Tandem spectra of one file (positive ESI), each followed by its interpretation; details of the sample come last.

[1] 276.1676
84.0801[28] C5H10N+
86.0956[37] C5H12N+
91.0540[32] C7H7+
116.0700[40] C5H10NO2+
117.0643[31] C4H9N2O2+
120.0801[57]
136.0750[82] C8H10NO+
189.1205[29]
259.1443[100] C15H19N2O2+
276.1691[72] precursor
Result: Ion formula probably C15H22N3O2+. Estimated probability 0.59. RT = 0.7 min

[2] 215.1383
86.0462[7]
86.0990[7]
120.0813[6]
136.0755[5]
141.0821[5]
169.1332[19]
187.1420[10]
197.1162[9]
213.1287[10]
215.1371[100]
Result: Ion formula probably C10H19N2O3+. RT = 0.8 min

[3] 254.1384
86.0976[5]
105.0714[5]
120.0805[14]
129.1054[7]
130.0639[17] C9H8N+
131.0500[6]
132.0809[100] C9H10N+
150.0888[5]
178.0864[73] C10H12NO2+
179.0887[6]
Result: Likely formula C13H19NO4 ([M+H]+, ion C13H20NO4+). Estimated probability 0.84. RT = 1.0 min

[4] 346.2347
84.0817[28]
86.0957[89] C5H12N+
110.0710[12] C5H8N3+
129.1021[15]
199.1812[100]
215.1373[29] C10H19N2O3+
217.1152[18]
227.1765[46]
233.1507[18] C13H19N3O+•
328.2229[34] C16H30N3O4+
Result: Ion formula probably C16H32N3O5+. A better scan would help confirm this. Estimated probability 0.71. RT = 1.9 min.
Ranked candidates for C16H31N3O5 [M+H]+: Ile-Ile-Thr, CCC(C)C(N)C(=O)NC(C(=O)NC(C(=O)O)C(C)O)C(C)CC: 0.05 | CCC(C)C(N)C(=O)NC(C(=O)NC(CCO)C(=O)O)C(C)CC (in silico): 0.03 | Leu-Ile-Thr, CCC(C)C(NC(=O)C(N)CC(C)C)C(=O)NC(C(=O)O)C(C)O: 0.03 | Ile-Leu-Thr, CCC(C)C(N)C(=O)NC(CC(C)C)C(=O)NC(C(=O)O)C(C)O: 0.03 | something else: 0.86

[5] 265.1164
84.0437[33] C4H6NO+
86.0965[100] C5H12N+
102.0553[28] C4H8NO2+
116.0705[40] C5H10NO2+
120.0786[94]
129.1002[23]
136.0709[26]
157.1075[26]
166.0829[23] C7H13NNaO2+
245.1709[37]
Result: Likely formula C11H18N2O4 ([M+Na]+, ion C11H18N2NaO4+). This ion alone may not settle the call. Estimated probability 0.84. RT = 2.0 min

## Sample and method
Organism listed for the study: Homo sapiens
MS platform: maXis
Preparation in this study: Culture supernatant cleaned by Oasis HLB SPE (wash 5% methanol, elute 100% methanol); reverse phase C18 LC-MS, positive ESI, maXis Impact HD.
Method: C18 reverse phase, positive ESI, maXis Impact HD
Material: culture supernatant
Extract: SPE, 100% methanol elution
Setting: aerobic
Strain: Actinomyces odontolyticus F0309
Medium: reinforced clostridial medium
Project: HMP cultures full set
Tags: bacteria, cultures, gut
Repository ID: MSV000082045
